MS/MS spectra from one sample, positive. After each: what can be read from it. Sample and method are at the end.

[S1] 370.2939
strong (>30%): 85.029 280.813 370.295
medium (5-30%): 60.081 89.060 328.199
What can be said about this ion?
C21H40NO4+; most likely C21H40NO4 as [M]+. No structure assigned. Class: Fatty Acyls. (p = 0.79). Observed at 5.6 min.
Peak assignments: 370.295 precursor; 85.029 C4H5O2+; 60.081 C3H10N+

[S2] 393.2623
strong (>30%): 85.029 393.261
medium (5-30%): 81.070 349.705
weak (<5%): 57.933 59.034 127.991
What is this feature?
Low-mass fragments fit 85.029 C4H5O2+, 81.070 C6H9+. Tentative formulas, best first: C23H37O5+, score 0.09. Observed at 5.6 min.

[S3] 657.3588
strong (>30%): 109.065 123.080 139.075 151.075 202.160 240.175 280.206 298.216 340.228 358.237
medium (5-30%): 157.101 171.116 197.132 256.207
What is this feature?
Low-mass fragments fit 171.116 C13H15+, 157.101 C12H13+, 123.080 C8H11O+, 109.065 C7H9O+. Tentative formulas, best first: C32H53N2O12+, score 0.30. Observed at 5.7 min.

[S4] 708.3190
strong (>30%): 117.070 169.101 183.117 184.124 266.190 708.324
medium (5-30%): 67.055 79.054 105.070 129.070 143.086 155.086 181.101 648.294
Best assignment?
Low-mass fragments fit 169.101 C13H13+, 155.086 C12H11+, 143.086 C11H11+, 129.070 C10H9+, 117.070 C9H9+, 105.070 C8H9+, 79.054 C6H7+, 67.055 C5H7+. Observed at 5.8 min.

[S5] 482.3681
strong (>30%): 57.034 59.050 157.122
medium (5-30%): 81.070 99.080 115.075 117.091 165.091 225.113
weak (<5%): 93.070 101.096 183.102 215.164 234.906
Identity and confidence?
C24H52NO8+; most likely C24H48O8 as [M+NH4]+. No structure assigned. Class: Organooxygen compounds. (p = 0.87). Observed at 5.6 min.
Ranked candidates for C24H48O8 [M+NH4]+: C=CCOCC(C)OCC(C)OCC(C)OCC(C)OCC(C)OCC(C)OCC(C)O (in silico) (22%); other (78%)
Peak assignments: 225.113 C12H17O4+; 165.091 C10H13O2+; 157.122 C9H17O2+; 117.091 C6H13O2+; 115.075 C6H11O2+; 99.080 C6H11O+; 81.070 C6H9+; 59.050 C3H7O+; 57.034 C3H5O+

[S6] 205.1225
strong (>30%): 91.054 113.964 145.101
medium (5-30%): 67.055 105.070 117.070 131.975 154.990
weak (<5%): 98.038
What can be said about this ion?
Composition C13H17O2+; not identified further. (p = 0.99). Observed at 5.5 min.
Ranked candidates for C13H16O2 [M+H]+: [(Z)-5-phenylpent-4-enyl] acetate, CC(=O)OCCCC=Cc1ccccc1 (30%); other (70%)
Peak assignments: 145.101 C11H13+ loss of C2H4O2; 117.070 C9H9+ loss of C4H8O2; 105.070 C8H9+ loss of C5H8O2; 91.054 C7H7+ loss of C6H10O2; 67.055 C5H7+ loss of C8H10O2

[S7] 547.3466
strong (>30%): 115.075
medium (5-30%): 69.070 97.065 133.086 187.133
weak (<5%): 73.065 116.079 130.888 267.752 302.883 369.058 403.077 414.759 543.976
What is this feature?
Tentative formulas, best first: C28H51O10+, score 0.61. Top candidate: [M+H]+ of C28H50O10. If C28H51O10+: fragment formulas: 187.133 C10H19O3+, 133.086 C6H13O3+, 115.075 C6H11O2+, 97.065 C6H9O+, 69.070 C5H9+. Observed at 5.5 min.

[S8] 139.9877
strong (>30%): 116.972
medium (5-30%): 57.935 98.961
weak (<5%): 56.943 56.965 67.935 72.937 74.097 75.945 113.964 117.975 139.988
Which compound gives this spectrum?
Likely inorganic or metal-containing ion. A better scan would help confirm this. (p = 0.78). Observed at 5.6 min.

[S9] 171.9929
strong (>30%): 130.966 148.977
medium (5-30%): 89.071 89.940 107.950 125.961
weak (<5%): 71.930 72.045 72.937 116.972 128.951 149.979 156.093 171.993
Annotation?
Likely inorganic or metal-containing ion. (p = 0.80). Observed at 5.7 min.

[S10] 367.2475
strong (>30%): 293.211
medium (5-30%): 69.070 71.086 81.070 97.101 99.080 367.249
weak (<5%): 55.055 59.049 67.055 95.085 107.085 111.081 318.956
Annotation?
Composition C21H35O5+; not identified further. A better scan would help confirm this. (p = 0.96). Observed at 5.7 min.
Peak assignments: 367.249 precursor; 293.211 C18H29O3+ loss of C3H6O2; 99.080 C6H11O+; 97.101 C7H13+; 81.070 C6H9+; 71.086 C5H11+; 69.070 C5H9+; 59.049 C3H7O+

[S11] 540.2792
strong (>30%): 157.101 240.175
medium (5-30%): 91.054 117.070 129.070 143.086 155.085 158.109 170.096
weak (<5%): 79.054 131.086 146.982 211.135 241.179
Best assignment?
Tentative formulas, best first: C27H42NO10+, score 0.65. If C27H42NO10+: fragment formulas: 240.175 C17H22N+, 170.096 C12H12N+, 157.101 C12H13+, 155.085 C12H11+, 143.086 C11H11+, 129.070 C10H9+, 117.070 C9H9+, 91.054 C7H7+. Observed at 5.6 min.

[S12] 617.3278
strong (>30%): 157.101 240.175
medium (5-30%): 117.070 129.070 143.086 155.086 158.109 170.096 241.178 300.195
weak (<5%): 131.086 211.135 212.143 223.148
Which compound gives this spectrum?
Low-mass fragments fit 170.096 C12H12N+, 157.101 C12H13+, 155.086 C12H11+, 143.086 C11H11+, 129.070 C10H9+, 117.070 C9H9+. Tentative formulas, best first: C29H49N2O12+, score 0.25. Observed at 5.6 min.

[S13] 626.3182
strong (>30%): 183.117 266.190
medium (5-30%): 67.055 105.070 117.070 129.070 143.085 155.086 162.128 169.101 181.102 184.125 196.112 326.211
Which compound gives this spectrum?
Low-mass fragments fit 169.101 C13H13+, 162.128 C11H16N+, 155.086 C12H11+, 143.085 C11H11+, 129.070 C10H9+, 117.070 C9H9+, 105.070 C8H9+, 67.055 C5H7+. Tentative formulas, best first: C31H48NO12+, score 0.31. Observed at 5.8 min.

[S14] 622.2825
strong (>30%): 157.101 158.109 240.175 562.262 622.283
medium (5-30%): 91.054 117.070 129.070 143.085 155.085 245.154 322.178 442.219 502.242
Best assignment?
Neutral losses: C2H4O2 to 562.262, C6H12O6 to 442.219. Low-mass fragments fit 157.101 C12H13+, 155.085 C12H11+, 143.085 C11H11+, 129.070 C10H9+, 117.070 C9H9+, 91.054 C7H7+. Observed at 5.6 min.

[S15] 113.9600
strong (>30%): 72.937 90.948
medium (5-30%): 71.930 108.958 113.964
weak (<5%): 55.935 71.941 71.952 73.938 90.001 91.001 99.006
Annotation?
Likely inorganic or metal-containing ion. (p = 0.80). Observed at 5.6 min.

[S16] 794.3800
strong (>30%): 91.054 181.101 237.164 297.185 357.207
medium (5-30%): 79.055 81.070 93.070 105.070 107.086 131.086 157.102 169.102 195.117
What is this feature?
Low-mass fragments fit 169.102 C13H13+, 157.102 C12H13+, 131.086 C10H11+, 107.086 C8H11+, 105.070 C8H9+, 93.070 C7H9+, 91.054 C7H7+, 81.070 C6H9+, 79.055 C6H7+. Commonly read as 91.054 (benzyl or tropylium), though other structures fit. Observed at 5.7 min.

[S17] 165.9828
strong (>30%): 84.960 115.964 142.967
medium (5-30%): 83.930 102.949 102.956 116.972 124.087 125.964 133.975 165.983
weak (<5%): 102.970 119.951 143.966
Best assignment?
Likely inorganic or metal-containing ion. (p = 0.80). Observed at 5.5 min.

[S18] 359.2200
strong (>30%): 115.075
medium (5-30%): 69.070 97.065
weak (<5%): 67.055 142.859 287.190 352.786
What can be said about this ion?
Best ion formula, uncertain: C22H31O4+. A better scan would help confirm this. (p = 0.67). Observed at 5.7 min.
Peak assignments: 115.075 C6H11O2+; 97.065 C6H9O+; 69.070 C5H9+

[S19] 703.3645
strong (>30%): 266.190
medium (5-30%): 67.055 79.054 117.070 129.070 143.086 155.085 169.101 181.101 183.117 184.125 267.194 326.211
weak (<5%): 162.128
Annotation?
Low-mass fragments fit 169.101 C13H13+, 155.085 C12H11+, 143.086 C11H11+, 129.070 C10H9+, 117.070 C9H9+, 79.054 C6H7+, 67.055 C5H7+. Tentative formulas, best first: C33H55N2O14+, score 0.22. Observed at 5.8 min.

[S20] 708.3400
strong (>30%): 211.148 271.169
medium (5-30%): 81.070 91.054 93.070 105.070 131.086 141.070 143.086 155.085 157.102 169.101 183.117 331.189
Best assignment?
C32H54NO16+; most likely C32H50O16 as [M+NH4]+. No structure assigned. (p = 0.84). Observed at 5.6 min.
Peak assignments: 331.189 C20H27O4+; 271.169 C18H23O2+; 211.148 C16H19+; 183.117 C14H15+; 169.101 C13H13+; 157.102 C12H13+; 155.085 C12H11+; 143.086 C11H11+; 141.070 C11H9+; 131.086 C10H11+; 105.070 C8H9+; 93.070 C7H9+; 91.054 C7H7+; 81.070 C6H9+

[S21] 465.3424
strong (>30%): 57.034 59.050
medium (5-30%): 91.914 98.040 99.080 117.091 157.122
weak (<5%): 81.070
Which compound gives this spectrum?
Best ion formula, uncertain: C24H49O8+. (p = 0.72). Observed at 5.7 min.
Ranked candidates: CCC(C)(C)C(=O)OCC(C)OCC(C)OCC(C)OCC(C)OCC(C)OCC(C)O as [M+H]+ (6%); PPG (8), CC(O)COC(C)COC(C)COC(C)COC(C)COC(C)COC(C)COC(C)CO as [M+H-H2O]+ (5%); other (89%)
Peak assignments: 157.122 C9H17O2+; 117.091 C6H13O2+; 99.080 C6H11O+; 81.070 C6H9+; 59.050 C3H7O+; 57.034 C3H5O+

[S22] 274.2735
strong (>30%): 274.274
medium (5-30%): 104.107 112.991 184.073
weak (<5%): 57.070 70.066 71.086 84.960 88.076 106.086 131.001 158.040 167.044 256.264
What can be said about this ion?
Neutral losses: H2O to 256.264. Low-mass fragments fit 106.086 C4H12NO2+, 104.107 C5H14NO+, 88.076 C4H10NO+, 71.086 C5H11+, 70.066 C4H8N+, 57.070 C4H9+. Commonly read as 104.107 (choline), 70.066 (proline immonium), though other structures fit. Observed at 5.6 min.

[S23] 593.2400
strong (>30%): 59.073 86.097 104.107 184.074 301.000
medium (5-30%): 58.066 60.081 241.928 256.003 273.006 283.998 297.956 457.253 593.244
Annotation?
Low-mass fragments fit 104.107 C5H14NO+, 86.097 C5H12N+, 60.081 C3H10N+, 58.066 C3H8N+. Commonly read as 104.107 (choline), though other structures fit. Observed at 5.8 min.

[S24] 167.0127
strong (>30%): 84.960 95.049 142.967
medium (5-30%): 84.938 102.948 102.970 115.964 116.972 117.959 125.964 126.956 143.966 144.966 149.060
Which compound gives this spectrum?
Likely inorganic or metal-containing ion. (p = 0.80). Observed at 5.5 min.

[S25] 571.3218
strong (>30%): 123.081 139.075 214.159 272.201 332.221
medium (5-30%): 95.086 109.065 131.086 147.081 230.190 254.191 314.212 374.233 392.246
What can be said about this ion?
Best ion formula, uncertain: C28H47N2O10+. (p = 0.60). Observed at 5.5 min.
Peak assignments: 392.246 C25H32N2O2+•; 374.233 C22H32NO4+ loss of C6H15NO6; 332.221 C20H30NO3+; 314.212 C20H28NO2+; 272.201 C18H26NO+; 254.191 C18H24N+; 230.190 C16H24N+; 214.159 C15H20N+; 147.081 C10H11O+; 139.075 C8H11O2+; 131.086 C10H11+; 123.081 C8H11O+; 109.065 C7H9O+; 95.086 C7H11+

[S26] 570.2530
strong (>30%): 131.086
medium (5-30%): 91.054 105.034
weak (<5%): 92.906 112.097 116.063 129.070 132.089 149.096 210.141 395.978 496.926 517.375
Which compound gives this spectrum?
Low-mass fragments fit 131.086 C10H11+, 91.054 C7H7+. Tentative formulas, best first: C27H40NO12+, score 0.33. Observed at 5.7 min.

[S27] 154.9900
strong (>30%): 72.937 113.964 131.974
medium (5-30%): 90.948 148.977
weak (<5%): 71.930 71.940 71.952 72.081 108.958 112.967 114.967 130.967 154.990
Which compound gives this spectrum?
Likely inorganic or metal-containing ion. (p = 0.80). Observed at 5.6 min.

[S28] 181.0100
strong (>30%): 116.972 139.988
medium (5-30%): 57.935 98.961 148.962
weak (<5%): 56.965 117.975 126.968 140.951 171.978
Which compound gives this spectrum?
Likely inorganic or metal-containing ion. (p = 0.80). Observed at 5.5 min.

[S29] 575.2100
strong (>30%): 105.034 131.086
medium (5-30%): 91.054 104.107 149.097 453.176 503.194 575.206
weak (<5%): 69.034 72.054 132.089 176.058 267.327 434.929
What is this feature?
Low-mass fragments fit 131.086 C10H11+, 104.107 C5H14NO+, 91.054 C7H7+. Commonly read as 91.054 (benzyl or tropylium), though other structures fit. Observed at 5.7 min.

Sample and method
Organism or sample type: Mus musculus
Instrument: Q Exactive
Preparation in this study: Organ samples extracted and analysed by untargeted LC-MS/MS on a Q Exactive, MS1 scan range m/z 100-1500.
Sex: female
Material: lung
Study: ABX 3D Mouse Plates 22-28
Repository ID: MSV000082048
